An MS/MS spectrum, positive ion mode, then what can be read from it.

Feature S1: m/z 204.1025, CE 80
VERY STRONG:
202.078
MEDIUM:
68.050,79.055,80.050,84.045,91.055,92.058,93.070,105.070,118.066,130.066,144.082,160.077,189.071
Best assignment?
Ion formula probably C12H14NO2+. This scan alone may not settle the call.

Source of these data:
Instrument: Thermo Orbitrap Exploris 480
Extract: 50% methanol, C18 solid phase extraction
Clinical group: ME/CFS patient
Material: feces
Sample: condition: MECFS; chromatography: Reversed phase; CORTECS UPLC T3 (50 x 2.1mm, 1.6um); sample source: Fecal sample
Data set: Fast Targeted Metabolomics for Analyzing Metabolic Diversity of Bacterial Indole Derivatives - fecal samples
